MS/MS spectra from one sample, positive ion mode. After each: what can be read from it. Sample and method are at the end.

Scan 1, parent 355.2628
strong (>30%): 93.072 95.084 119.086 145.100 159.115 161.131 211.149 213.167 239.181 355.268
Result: Formula: undetermined. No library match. RT 284 s.

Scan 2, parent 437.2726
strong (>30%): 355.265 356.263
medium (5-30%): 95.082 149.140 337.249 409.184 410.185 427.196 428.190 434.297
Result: Tentative composition C25H41O4S+. A better scan would help confirm this. Some main peaks are unassigned, so the spectrum may be mixed. RT 289 s.

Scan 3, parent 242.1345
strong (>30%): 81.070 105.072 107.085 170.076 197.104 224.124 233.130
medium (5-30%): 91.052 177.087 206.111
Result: Precursor loses H2O to 224.124. By mass alone: 81.070 C6H9+. Formula: undetermined. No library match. RT 289 s.

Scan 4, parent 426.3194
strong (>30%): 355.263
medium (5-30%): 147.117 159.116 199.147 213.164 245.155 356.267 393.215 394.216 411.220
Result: [M+NH4]+ of C24H40O5; a weak lead is cholic acid, CC(CCC(=O)O)C1CCC2C3C(O)CC4CC(O)CCC4(C)C3CC(O)C12C or something close to it. This ion alone may not settle the call. (p = 0.61). RT 292 s.

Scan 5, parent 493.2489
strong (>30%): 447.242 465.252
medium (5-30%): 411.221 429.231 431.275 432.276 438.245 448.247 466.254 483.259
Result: Precursor loses CO to 465.252, CH2O2 to 447.242, CH2O2 + H2O to 429.231. Tentative formulas, best first: C24H37N4O5S+ (score 0.10, explains 62%). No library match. RT 294 s.

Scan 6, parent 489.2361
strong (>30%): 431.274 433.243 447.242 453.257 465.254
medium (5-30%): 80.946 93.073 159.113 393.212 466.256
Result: Precursor loses HCl to 453.257. Formula: undetermined. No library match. RT 294 s.

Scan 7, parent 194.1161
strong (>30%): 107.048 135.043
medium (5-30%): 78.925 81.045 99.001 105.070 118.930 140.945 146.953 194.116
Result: Precursor loses C3H9N to 135.043. By mass alone: 105.070 C8H9+. Formula: undetermined. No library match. RT 296 s.

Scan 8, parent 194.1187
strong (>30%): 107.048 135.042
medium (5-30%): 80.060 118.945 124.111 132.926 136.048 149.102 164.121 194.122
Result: Tentative composition C11H16NO2+. A better scan would help confirm this. Some main peaks are unassigned, so the spectrum may be mixed. RT 299 s.

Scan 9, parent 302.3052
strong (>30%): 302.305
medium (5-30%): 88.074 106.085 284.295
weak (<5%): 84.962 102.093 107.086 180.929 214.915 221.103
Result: Precursor loses H2O to 284.295. Ion C18H40NO2+, likely [M+H]+ of C18H39NO2; structure open. RT 300 s.

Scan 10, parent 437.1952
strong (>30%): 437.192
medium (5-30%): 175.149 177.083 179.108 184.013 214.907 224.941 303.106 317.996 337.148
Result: Tentative composition C24H30NaO6+. A better scan would help confirm this. RT 323 s.

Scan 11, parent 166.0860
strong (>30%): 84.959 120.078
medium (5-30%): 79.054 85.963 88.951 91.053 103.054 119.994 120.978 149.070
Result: Ion formula C9H12NO2+; adduct and structure open. A better scan would help confirm this. Some main peaks are unassigned, so the spectrum may be mixed. RT 331 s.

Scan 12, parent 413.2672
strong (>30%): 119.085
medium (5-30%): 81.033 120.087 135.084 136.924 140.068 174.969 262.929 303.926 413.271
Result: [M+Na]+ of C24H38O4; a weak lead is 7alpha-hydroxy-3-oxo-5beta-cholan-24-oate, CC(CCC(=O)O)C1CCC2C3C(O)CC4CC(=O)CCC4(C)C3CCC12C or something close to it. A better scan would help confirm this. (p = 0.53). RT 333 s.
Structure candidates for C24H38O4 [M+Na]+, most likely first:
- 7alpha-hydroxy-3-oxo-5beta-cholan-24-oate, CC(CCC(=O)O)C1CCC2C3C(O)CC4CC(=O)CCC4(C)C3CCC12C 19%
- CC(CCC(=O)O)C1CCC2C3CC(=O)C4CC(O)CCC4(C)C3CCC12C 12%
- Apocholic acid, CC(CCC(=O)O)C1CCC2=C3CCC4CC(O)CCC4(C)C3CC(O)C21C 10%
- 3beta-Hydroxy-11-oxo-5beta-cholan-24-oic Acid, CC(CCC(=O)O)C1CCC2C3CCC4CC(O)CCC4(C)C3C(=O)CC12C 5%
- other 54%

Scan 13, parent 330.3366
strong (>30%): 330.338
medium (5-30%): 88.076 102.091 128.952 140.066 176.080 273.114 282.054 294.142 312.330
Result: Ion formula C20H44NO2+; adduct and structure open. A better scan would help confirm this. RT 342 s.

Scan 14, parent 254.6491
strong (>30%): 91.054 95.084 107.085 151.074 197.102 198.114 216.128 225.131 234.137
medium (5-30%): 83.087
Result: Formula: undetermined. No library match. RT 354 s.

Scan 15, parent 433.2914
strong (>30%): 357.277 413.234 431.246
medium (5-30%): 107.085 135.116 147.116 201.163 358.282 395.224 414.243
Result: Ion formula C24H42NaO5+; adduct and structure open. This ion alone may not settle the call. RT 356 s.

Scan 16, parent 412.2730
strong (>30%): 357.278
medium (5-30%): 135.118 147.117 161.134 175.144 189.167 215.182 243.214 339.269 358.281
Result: By mass alone: 147.117 C11H15+. Formula: undetermined. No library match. RT 356 s.

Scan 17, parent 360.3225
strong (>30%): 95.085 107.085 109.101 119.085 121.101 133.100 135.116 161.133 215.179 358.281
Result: Ion formula C22H43NNaO+; adduct and structure open. This ion alone may not settle the call. RT 358 s.

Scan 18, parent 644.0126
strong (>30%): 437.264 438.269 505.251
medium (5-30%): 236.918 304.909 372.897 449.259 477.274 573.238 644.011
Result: Formula: undetermined. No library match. RT 359 s.

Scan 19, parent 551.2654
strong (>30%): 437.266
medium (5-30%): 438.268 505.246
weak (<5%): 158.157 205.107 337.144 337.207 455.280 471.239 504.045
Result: Tentative composition C30H40NaO8+. A better scan would help confirm this. (p = 0.64). RT 359 s.

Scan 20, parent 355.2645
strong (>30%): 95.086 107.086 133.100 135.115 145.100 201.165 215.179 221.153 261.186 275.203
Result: Ion formula C24H35O2+; adduct and structure open. A better scan would help confirm this. RT 364 s.

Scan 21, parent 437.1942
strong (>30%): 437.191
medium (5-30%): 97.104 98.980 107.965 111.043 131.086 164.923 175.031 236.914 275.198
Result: Tentative composition C24H30NaO6+. A better scan would help confirm this. RT 366 s.

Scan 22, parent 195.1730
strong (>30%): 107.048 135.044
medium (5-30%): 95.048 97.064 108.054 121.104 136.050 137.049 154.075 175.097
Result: Tentative composition C13H23O+. RT 367 s.

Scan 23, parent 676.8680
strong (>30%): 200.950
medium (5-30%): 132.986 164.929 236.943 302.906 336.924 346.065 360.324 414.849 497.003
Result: Reads as inorganic or metal-containing ion. (p = 0.65). RT 371 s.

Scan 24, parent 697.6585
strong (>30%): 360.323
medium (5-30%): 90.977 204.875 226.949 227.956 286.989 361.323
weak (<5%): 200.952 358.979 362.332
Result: Ion formula C44H86N2NaO2+; adduct and structure open. A better scan would help confirm this. (p = 0.96). RT 372 s.

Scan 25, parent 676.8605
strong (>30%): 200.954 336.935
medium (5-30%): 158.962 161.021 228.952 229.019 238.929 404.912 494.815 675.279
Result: Reads as inorganic or metal-containing ion. (p = 0.65). RT 381 s.

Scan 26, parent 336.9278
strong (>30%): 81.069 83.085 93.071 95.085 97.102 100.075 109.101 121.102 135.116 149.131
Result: By mass alone: 135.116 C10H15+, 97.102 C7H13+, 95.085 C7H11+, 83.085 C6H11+, 81.069 C6H9+. Formula: undetermined. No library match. RT 383 s.

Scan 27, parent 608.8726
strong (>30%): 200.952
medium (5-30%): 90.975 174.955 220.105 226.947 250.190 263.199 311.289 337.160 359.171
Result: Reads as inorganic or metal-containing ion. A better scan would help confirm this. (p = 0.68). RT 383 s.

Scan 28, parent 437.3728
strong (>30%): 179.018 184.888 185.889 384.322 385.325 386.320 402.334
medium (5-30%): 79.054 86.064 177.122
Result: Precursor loses H2O + NH3 to 402.334. Main product ions: 402.334 C26H44NO2+, 177.122 C7H17N2O3+, 79.054 C6H7+. Tentative composition C26H49N2O3+. RT 384 s.

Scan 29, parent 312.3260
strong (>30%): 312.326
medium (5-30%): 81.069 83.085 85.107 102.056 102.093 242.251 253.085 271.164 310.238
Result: Tentative composition C20H42NO+. A better scan would help confirm this. RT 387 s.

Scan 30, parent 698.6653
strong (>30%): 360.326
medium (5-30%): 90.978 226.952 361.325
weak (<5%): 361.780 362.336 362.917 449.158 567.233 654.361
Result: Tentative composition C44H86N2NaO2+. The selected precursor is its M+1 isotope peak. (p = 0.58). RT 393 s.

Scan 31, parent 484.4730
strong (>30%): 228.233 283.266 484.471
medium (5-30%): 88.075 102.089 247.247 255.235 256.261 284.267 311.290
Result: Ion formula C30H62NO3+; adduct and structure open. A better scan would help confirm this. RT 397 s.

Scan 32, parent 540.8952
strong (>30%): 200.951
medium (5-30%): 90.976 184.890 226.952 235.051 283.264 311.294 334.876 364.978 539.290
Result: Reads as inorganic or metal-containing ion. A better scan would help confirm this. (p = 0.73). RT 398 s.

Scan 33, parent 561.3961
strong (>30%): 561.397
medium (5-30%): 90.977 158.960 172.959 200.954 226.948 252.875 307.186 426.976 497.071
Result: Tentative composition C28H58NaO9+. A better scan would help confirm this. RT 401 s.

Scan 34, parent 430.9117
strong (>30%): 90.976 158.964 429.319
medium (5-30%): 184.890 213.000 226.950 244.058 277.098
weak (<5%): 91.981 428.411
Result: Probably not a sample metabolite as such: salt cluster ion, C6H6O12Na7+. (p = 0.84). RT 401 s.

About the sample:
Mass spectrometer: maXis
Sample metadata: time: 72 h anaerobic incubation; extract: methanol; method: polar C18 reverse phase, positive ESI, maXis Q-ToF; medium: reinforced clostridial medium with bile salts; strain: Fusobacterium nucleatum CTI_03; run type: medium control
Data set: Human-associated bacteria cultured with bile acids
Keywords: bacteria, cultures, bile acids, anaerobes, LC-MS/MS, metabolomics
